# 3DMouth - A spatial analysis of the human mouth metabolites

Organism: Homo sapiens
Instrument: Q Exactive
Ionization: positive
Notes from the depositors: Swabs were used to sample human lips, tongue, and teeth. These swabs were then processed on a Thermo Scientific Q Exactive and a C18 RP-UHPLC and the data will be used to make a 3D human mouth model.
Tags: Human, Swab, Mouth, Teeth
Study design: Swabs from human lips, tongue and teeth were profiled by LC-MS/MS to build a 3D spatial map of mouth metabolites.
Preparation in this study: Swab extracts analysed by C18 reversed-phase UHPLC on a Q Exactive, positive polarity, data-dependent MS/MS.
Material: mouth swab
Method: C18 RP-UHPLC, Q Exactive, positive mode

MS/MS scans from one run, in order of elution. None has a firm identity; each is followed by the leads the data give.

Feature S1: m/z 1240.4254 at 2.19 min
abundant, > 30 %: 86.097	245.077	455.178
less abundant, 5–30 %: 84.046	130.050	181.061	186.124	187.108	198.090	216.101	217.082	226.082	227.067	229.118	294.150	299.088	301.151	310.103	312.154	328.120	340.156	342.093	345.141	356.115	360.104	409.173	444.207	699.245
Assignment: Small ions: 130.050 C5H8NO3+, 86.097 C5H12N+.

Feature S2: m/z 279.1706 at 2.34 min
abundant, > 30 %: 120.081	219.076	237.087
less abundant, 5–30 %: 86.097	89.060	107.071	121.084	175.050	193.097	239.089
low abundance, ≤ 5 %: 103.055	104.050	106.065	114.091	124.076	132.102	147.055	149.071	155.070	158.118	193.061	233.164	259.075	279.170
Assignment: Ion C15H23N2O3+, likely [M+H]+ of C15H22N2O3; structure open.
Peak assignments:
86.097 = C5H12N+
107.071 = C4H11O3+
120.081 = C8H10N+
193.097 = C10H13N2O2+ loss of C5H10O
279.170 = C15H23N2O3+ precursor
Ranked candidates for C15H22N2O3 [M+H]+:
H-Phe-Leu-OH, CC(C)CC(NC(=O)C(N)Cc1ccccc1)C(=O)O, p=11%
Phenylalanylisoleucine, CCC(C)C(NC(=O)C(N)Cc1ccccc1)C(=O)O, p=4%
not listed, p=85%

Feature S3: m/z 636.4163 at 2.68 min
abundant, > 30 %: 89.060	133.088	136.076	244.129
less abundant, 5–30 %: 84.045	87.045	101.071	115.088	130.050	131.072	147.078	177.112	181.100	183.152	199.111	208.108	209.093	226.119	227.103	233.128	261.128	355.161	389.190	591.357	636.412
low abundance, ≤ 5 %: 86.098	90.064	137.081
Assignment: The ion is C28H62NO14+. This scan alone may not settle the call.

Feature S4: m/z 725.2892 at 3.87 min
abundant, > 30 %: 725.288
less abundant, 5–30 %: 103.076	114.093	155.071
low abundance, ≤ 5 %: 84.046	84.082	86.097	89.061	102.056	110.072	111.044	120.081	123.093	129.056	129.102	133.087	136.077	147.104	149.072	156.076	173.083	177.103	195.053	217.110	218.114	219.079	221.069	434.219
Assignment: Tentative composition C32H50KN2O14+. Another ion of the same compound would help confirm this.
Peak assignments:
86.097 = C5H12N+
102.056 = C4H8NO2+
103.076 = C5H11O2+
111.044 = C6H7O2+
120.081 = C8H10N+
123.093 = C7H11N2+
129.056 = C6H9O3+
129.102 = C6H13N2O+
136.077 = C8H10NO+
147.104 = C10H13N+•
149.072 = C8H14K+
195.053 = C7H12KN2O2+
217.110 = C11H18KN2+
219.079 = C11H16KO2+
221.069 = C9H14KN2O2+
434.219 = C23H32NO7+
725.288 = C32H50KN2O14+ precursor

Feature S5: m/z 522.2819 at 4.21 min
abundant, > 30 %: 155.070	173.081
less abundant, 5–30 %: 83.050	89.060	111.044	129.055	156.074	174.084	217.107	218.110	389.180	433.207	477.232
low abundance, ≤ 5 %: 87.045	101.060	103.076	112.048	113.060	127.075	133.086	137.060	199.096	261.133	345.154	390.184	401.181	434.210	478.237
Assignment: Small ions: 89.060 C4H9O2+, 83.050 C5H7O+.

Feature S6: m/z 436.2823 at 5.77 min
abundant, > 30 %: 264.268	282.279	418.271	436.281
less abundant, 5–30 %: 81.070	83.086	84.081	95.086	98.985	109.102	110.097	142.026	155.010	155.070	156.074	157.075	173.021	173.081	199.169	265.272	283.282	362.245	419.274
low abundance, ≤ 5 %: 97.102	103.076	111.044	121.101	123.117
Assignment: Tentatively the lipid LPE O-16:2 (C21H42NO6P, [M+H]+).
Peak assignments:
81.070 = C6H9+
83.086 = C6H11+
84.081 = C5H10N+
95.086 = C7H11+
97.102 = C7H13+
98.985 = H4O4P+
103.076 = C5H11O2+
109.102 = C8H13+
110.097 = C7H12N+
111.044 = C6H7O2+
121.101 = C9H13+
123.117 = C9H15+
142.026 = C2H9NO4P+
155.010 = C3H8O5P+
173.021 = C3H10O6P+
199.169 = C12H23O2+
264.268 = C18H34N+
282.279 = C18H36NO+
362.245 = C18H37NO4P+ loss of C3H6O2
418.271 = C21H41NO5P+ loss of H2O
436.281 = C21H43NO6P+ precursor

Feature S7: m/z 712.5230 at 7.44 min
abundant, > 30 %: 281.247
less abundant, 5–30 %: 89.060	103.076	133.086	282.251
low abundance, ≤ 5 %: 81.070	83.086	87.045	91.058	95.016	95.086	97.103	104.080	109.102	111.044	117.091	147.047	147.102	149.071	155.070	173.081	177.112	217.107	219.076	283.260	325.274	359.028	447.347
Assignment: Ion C36H74NO12+, likely [M+NH4]+ of C36H70O12; structure open. This scan alone may not settle the call.
Peak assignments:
89.060 = C4H9O2+
103.076 = C5H11O2+
133.086 = C6H13O3+
147.102 = C7H15O3+
281.247 = C18H33O2+

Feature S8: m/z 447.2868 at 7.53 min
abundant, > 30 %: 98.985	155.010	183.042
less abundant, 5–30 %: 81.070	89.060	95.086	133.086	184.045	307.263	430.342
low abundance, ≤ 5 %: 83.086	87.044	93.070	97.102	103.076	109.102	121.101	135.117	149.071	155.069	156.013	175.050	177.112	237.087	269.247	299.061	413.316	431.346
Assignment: Tentative composition C23H44O6P+. Another ion of the same compound would help confirm this.
Peak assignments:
81.070 = C6H9+
83.086 = C6H11+
95.086 = C7H11+
98.985 = H4O4P+
109.102 = C8H13+
155.010 = C3H8O5P+
183.042 = C5H12O5P+
307.263 = C20H35O2+

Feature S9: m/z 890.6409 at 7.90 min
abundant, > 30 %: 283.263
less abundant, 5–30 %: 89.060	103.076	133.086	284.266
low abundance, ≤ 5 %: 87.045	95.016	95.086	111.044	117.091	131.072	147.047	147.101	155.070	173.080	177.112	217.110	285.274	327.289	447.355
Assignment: Likely CCCCCCCCCCCCCCCC(=O)OCCOCCOCCOCCOCCOCCOCCOCCOCCOCCOCCOCCOCCOCCO or a close isomer (C44H88O16, [M+NH4]+).
Peak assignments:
89.060 = C4H9O2+
103.076 = C5H11O2+
133.086 = C6H13O3+
283.263 = C18H35O2+
Ranked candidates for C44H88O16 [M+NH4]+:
CCCCCCCCCCCCCCCC(=O)OCCOCCOCCOCCOCCOCCOCCOCCOCCOCCOCCOCCOCCOCCO, p=73%
not listed, p=27%
